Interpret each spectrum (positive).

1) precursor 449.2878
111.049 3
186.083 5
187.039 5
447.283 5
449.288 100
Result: Ion formula probably C24H42NaO6+. This ion alone may not settle the call. tR 517 s.

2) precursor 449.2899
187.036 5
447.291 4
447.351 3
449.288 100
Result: Ion formula probably C24H42NaO6+. This ion alone may not settle the call. tR 518 s.

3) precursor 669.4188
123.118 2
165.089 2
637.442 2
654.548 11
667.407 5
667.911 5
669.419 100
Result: Ion formula probably C34H62NaO11+. This ion alone may not settle the call. tR 519 s.

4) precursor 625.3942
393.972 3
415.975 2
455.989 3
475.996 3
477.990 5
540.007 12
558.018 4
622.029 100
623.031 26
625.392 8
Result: Ion formula probably C32H58NaO10+. This ion alone may not settle the call. Some main peaks are unassigned, so the spectrum may be mixed. tR 519 s.

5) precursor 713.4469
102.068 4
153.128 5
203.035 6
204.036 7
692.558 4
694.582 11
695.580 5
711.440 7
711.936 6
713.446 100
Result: Ion formula probably C36H66NaO12+. This ion alone may not settle the call. tR 520 s.

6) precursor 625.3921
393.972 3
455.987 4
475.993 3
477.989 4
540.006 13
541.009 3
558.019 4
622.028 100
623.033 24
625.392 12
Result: Composition C32H58NaO10+; not identified further. This ion alone may not settle the call. Some main peaks are unassigned, so the spectrum may be mixed. tR 524 s.

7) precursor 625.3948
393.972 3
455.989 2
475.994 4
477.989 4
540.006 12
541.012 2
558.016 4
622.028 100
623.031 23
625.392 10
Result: Composition C32H58NaO10+; not identified further. This ion alone may not settle the call. Some main peaks are unassigned, so the spectrum may be mixed. tR 527 s.

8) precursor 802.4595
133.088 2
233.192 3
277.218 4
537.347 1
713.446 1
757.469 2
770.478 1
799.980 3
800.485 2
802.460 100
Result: Low-mass fragments fit 133.088 C6H13O3+. tR 529 s.

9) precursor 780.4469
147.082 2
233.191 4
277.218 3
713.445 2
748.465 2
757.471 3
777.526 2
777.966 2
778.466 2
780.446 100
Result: No annotation. tR 531 s.

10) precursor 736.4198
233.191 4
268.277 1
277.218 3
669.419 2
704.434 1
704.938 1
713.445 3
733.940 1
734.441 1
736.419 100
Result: Unknown. tR 532 s.

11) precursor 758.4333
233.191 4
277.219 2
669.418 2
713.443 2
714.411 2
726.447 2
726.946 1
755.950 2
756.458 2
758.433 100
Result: Unknown. tR 532 s.

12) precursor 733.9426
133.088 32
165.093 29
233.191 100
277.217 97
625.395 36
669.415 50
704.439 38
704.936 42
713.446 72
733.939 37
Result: Low-mass fragments fit 133.088 C6H13O3+. tR 533 s.

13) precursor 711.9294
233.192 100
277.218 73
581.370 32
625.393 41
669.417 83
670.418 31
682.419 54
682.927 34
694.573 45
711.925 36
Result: Not annotated. tR 534 s.

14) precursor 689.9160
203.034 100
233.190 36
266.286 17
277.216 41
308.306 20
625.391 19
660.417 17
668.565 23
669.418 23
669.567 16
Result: Unknown. tR 538 s.

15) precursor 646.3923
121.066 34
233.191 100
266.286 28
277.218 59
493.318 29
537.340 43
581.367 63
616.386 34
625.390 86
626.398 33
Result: Precursor loses CH2O to 616.386. Low-mass fragments fit 121.066 C8H9O+. tR 539 s.

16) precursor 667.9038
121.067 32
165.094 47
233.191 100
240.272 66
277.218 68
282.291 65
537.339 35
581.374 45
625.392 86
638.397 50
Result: Low-mass fragments fit 165.094 C10H13O2+, 121.067 C8H9O+. tR 540 s.

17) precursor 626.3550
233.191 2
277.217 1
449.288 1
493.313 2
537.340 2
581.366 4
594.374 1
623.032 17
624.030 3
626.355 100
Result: Ion formula probably C32H52NO11+. This scan alone may not settle the call. tR 542 s.

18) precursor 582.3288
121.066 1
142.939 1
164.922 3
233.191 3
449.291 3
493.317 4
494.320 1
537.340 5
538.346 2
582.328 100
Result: Not annotated. tR 546 s.

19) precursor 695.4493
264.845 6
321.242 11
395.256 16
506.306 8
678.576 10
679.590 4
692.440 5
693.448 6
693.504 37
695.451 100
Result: Ion formula probably C40H64NaO8+. This scan alone may not settle the call. tR 559 s.

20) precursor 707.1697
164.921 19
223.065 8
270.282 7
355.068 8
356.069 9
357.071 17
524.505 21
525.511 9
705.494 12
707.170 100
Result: Reads as siloxane background ion. This scan alone may not settle the call. (p = 0.93). tR 561 s.

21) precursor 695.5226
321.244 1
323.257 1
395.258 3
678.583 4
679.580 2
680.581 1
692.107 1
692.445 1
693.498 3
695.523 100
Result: Ion formula probably C42H72NaO6+. This scan alone may not settle the call. tR 562 s.

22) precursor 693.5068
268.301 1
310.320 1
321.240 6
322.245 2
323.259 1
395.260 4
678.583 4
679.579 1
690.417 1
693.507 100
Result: Composition C42H70NaO6+; not identified further. This ion alone may not settle the call. tR 565 s.

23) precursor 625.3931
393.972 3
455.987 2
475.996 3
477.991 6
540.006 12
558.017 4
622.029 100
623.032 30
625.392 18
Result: Composition C32H58NaO10+; not identified further. This ion alone may not settle the call. Some main peaks are unassigned, so the spectrum may be mixed. tR 566 s.

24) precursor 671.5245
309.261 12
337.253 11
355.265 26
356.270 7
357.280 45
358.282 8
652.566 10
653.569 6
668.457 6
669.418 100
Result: Composition C42H71O6+; not identified further. This scan alone may not settle the call. tR 567 s.

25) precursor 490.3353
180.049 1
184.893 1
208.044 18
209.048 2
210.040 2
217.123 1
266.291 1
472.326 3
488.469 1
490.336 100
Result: Precursor loses H2O to 472.326. Formula candidates: C29H48NO3S+ 0.42. tR 570 s.

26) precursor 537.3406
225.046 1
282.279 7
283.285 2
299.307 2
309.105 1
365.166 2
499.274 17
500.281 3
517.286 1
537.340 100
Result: Ion formula probably C28H50NaO8+. This ion alone may not settle the call. tR 574 s.

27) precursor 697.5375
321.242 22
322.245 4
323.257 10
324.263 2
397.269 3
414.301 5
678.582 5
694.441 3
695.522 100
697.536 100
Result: Formula candidates: C39H73N2O8+ 0.10. tR 577 s.

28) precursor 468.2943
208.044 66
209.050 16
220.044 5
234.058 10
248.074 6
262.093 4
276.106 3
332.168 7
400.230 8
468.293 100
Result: Formula candidates: C23H43NNaO7+ 0.11. tR 579 s.

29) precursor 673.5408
141.129 12 = C9H17O+
253.258 10
281.245 12
299.259 30 = C18H35O3+
311.274 9 = C23H35+
339.269 16 = C24H35O+
357.279 100 = C24H37O2+
358.282 26
670.424 58
671.426 20
Result: Tentatively CCCCCCCCC=CCCCCCCCC(=O)OC1CCC2(C)C(C1)CC(O)C1C2CC(O)C2(C)C(C(C)CCC(=O)O)CCC12 or a related isomer (C42H72O6, [M+H]+). (p = 0.57). tR 581 s.

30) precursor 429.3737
149.098 12 = C10H13O+
163.114 17 = C11H15O+
165.093 100 = C10H13O2+
166.096 11
175.113 6 = C12H15O+
177.092 20 = C11H13O2+
191.107 15 = C12H15O2+
205.123 16 = C13H17O2+
219.141 9 = C14H19O2+
429.374 12 = C29H49O2+ precursor
Result: C29H49O2+; most likely C29H48O2 as [M+H]+. No structure assigned. (p = 0.73). tR 585 s.
Ranked candidates for C29H48O2 [M+H]+: 0.30 C=C(C)CCCC(C)CCCC(C)CCCC1(C)CCc2c(C)c(O)c(C)c(C)c2O1 | 0.03 C=C(C)C(CCC(C)CCCC(C)C)CCC1(C)CCc2c(C)c(O)c(C)c(C)c2O1 | 0.67 none of these

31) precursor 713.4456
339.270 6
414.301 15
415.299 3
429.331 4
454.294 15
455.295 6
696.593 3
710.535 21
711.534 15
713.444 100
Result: No annotation. tR 588 s.

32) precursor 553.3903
262.253 3
263.198 5
312.172 2
313.182 100 = C15H30NaO3S+
314.185 15
315.178 4
550.628 6
551.634 2
553.390 48 = C30H58NaO5S+ precursor
Result: C30H58NaO5S+; most likely C30H58O5S as [M+Na]+. No structure assigned. (p = 0.71). tR 590 s.
Ranked candidates for C30H58O5S [M+Na]+: 0.37 Didodecyl 3,3'-sulphinylbispropionate, CCCCCCCCCCCCOC(=O)CC[S+]([O-])CCC(=O)OCCCCCCCCCCCC | 0.63 none of these

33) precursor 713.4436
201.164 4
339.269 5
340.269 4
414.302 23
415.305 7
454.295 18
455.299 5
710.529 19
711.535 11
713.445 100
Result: Ion formula probably C36H66NaO12+. This ion alone may not settle the call. (p = 0.63). tR 591 s.

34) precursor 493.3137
155.013 1
171.064 1 = C6H12NaO4+
187.038 12
243.118 1
381.189 1
453.334 3
454.341 2
490.331 1
491.341 1
493.314 100 = C26H46NaO7+ precursor
Result: Tentatively CC(C)(C)CC(C)(C)c1ccc(OCCOCCOCCOCCOCCOCCO)cc1 (C26H46O7, [M+Na]+). This ion alone may not settle the call. (p = 0.53). tR 593 s.

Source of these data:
Organism: Homo sapiens
Instrument: maXis
Preparation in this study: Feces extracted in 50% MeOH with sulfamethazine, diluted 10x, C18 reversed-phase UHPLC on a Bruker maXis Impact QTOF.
This injection: extract: 50% methanol; treatment: with buffer; clinical group: HIV infection with opioid and methamphetamine addiction; material: feces; method: C18 RP-UHPLC, Bruker maXis Impact
Study: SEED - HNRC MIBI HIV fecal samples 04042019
Keywords: CMI, SEED, HIV, fecal, Human
Accession: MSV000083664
